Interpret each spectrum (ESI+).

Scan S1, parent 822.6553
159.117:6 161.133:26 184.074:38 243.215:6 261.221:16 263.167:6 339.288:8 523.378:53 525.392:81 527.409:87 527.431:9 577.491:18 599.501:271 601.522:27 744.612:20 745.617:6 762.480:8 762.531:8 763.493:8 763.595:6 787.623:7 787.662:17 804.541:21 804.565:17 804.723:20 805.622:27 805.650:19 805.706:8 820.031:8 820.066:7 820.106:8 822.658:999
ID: Ion C52H88NO6+, likely [M+NH4]+ of C52H84O6; structure open. Likely class: Glycerolipids. Confidence 0.85. Elutes at 9.2 min.
Annotated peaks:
  822.658 C52H88NO6+ (precursor)
  744.612 C46H82NO6+ loss of C6H6
  601.522 C39H69O4+
  599.501 C39H67O4+
  527.409 C34H55O4+
  525.392 C34H53O4+
  523.378 C34H51O4+
  261.221 C18H29O+
  161.133 C12H17+

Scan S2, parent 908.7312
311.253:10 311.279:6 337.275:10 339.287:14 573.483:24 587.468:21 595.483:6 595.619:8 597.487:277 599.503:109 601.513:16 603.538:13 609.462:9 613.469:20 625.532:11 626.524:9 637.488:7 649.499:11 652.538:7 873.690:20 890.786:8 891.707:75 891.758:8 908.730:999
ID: Ion C57H98NO7+, likely [M+NH4]+ of C57H94O7; structure open. Likely class: Glycerolipids. Confidence 0.95. Elutes at 9.4 min.
Annotated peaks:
  908.730 C57H98NO7+ (precursor)
  891.707 C57H95O7+ loss of NH3
  603.538 C39H71O4+
  599.503 C39H67O4+
  597.487 C39H65O4+
  587.468 C37H63O5+

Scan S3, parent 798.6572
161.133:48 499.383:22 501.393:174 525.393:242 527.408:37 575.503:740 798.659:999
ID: Tentative composition C50H88NO6+. Elutes at 9.3 min.
Annotated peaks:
  798.659 C50H88NO6+ (precursor)
  575.503 C37H67O4+
  527.408 C34H55O4+
  525.393 C34H53O4+
  501.393 C32H53O4+
  161.133 C12H17+

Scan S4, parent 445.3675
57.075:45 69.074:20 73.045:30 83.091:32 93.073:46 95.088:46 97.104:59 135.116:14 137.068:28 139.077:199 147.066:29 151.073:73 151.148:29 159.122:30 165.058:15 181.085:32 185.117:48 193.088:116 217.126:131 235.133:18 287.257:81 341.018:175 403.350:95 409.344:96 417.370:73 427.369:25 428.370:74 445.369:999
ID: The ion is C29H49O3+. A better scan would help confirm this. Elutes at 8.9 min.

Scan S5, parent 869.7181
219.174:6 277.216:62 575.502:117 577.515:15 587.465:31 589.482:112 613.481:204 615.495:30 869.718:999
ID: Tentative composition C55H97O7+. Elutes at 9.2 min.
Annotated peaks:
  869.718 C55H97O7+ (precursor)
  613.481 C39H65O5+
  589.482 C37H65O5+
  587.465 C37H63O5+
  575.502 C37H67O4+
  277.216 C18H29O2+

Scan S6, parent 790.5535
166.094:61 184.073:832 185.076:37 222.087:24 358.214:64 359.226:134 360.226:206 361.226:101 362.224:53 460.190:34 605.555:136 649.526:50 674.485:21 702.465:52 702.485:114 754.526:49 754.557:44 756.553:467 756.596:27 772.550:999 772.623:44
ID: Tentative composition C42H81NO10P+. Confidence 0.69. Elutes at 9.1 min.
Annotated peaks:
  772.550 C42H79NO9P+ loss of H2O
  702.485 C41H69NO6P+ loss of CH12O4
  605.555 C39H73O4+
  361.226 C21H31NO4+•
  359.226 C25H29NO+•
  358.214 C18H33NO4P+
  184.073 C5H15NO4P+

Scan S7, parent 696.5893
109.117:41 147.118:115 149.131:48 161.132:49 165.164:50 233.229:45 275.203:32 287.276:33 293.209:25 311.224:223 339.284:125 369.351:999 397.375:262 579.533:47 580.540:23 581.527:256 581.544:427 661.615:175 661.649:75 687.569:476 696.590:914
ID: The ion is C45H78NO4+. A better scan would help confirm this. Elutes at 9.3 min.

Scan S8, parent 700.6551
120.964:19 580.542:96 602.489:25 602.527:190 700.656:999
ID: The ion is C44H87NNaO3+. This ion alone may not settle the call. Elutes at 9.3 min.

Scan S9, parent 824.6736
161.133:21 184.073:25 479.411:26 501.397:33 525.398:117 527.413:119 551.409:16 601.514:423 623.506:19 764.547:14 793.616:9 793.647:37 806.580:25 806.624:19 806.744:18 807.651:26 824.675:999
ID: Tentative composition C50H91NNaO6+. This ion alone may not settle the call. Confidence 0.58. Elutes at 9.4 min.
Annotated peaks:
  824.675 C50H91NNaO6+ (precursor)
  807.651 C50H88NaO6+ loss of NH3
  601.514 C37H70NaO4+
  527.413 C34H55O4+
  501.397 C32H53O4+
  479.411 C30H55O4+
  184.073 C10H11NNaO+
  161.133 C12H17+

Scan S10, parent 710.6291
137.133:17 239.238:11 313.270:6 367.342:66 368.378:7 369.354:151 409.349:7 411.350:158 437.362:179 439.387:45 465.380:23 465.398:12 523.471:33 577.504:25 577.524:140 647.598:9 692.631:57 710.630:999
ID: The ion is C43H84NO6+. A better scan would help confirm this. Elutes at 9.2 min.

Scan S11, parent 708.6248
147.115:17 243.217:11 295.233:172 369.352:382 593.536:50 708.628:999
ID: Tentative composition C47H82NO3+. Confidence 0.64. Elutes at 9.4 min.
Annotated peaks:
  708.628 C47H82NO3+ (precursor)
  369.352 C27H45+

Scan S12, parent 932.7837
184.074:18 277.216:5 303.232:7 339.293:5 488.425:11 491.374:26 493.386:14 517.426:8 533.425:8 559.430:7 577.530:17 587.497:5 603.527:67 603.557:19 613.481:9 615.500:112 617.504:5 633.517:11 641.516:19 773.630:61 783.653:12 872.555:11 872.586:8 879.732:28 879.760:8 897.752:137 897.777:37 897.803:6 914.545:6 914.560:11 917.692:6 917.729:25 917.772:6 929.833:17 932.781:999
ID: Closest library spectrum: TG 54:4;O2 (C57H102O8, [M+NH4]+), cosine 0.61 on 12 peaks; too weak to name it. Neutral losses: H2O + NH3 to 897.752. Elutes at 8.9 min.

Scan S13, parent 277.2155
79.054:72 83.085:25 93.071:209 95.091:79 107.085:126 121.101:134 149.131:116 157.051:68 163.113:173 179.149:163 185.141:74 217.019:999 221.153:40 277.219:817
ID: By mass alone: 121.101 C9H13+, 107.085 C8H11+, 79.054 C6H7+. Elutes at 9.4 min.

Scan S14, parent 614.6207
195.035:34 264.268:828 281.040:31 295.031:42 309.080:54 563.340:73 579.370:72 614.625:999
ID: Tentative composition C42H80NO+. A better scan would help confirm this. Confidence 0.70. Elutes at 8.9 min.
Annotated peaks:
  614.625 C42H80NO+ (precursor)
  264.268 C18H34N+

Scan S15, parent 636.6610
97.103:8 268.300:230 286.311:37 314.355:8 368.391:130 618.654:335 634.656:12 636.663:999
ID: [M+H]+ of C42H85NO2; a weak lead is N-[(2S,3R)-3-hydroxyoctadecan-2-yl]tetracosanamide, CCCCCCCCCCCCCCCCCCCCCCCC(=O)NC(C)C(O)CCCCCCCCCCCCCCC or something close to it. Confidence 0.53. Elutes at 9.3 min.
Structure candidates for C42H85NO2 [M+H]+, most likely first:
  N-[(2S,3R)-3-hydroxyoctadecan-2-yl]tetracosanamide, CCCCCCCCCCCCCCCCCCCCCCCC(=O)NC(C)C(O)CCCCCCCCCCCCCCC: 53%
  N-(1-hydroxyoctadecan-2-yl)tetracosanamide, CCCCCCCCCCCCCCCCCCCCCCCC(=O)NC(CO)CCCCCCCCCCCCCCCC: 5%
  other: 42%
Annotated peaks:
  636.663 C42H86NO2+ (precursor)
  618.654 C42H84NO+ loss of H2O
  368.391 C24H50NO+
  286.311 C18H40NO+
  268.300 C18H38N+

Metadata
Study organism: Homo sapiens/Rattus norvegicus
Study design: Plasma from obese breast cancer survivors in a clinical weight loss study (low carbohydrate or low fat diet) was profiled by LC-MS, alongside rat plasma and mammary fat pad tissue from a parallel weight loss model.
Sample metadata: method: QTOF positive mode
Dataset: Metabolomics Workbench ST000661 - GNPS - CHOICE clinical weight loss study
Tags: Metabolomics Workbench, ST000661, MS analysis
Accession: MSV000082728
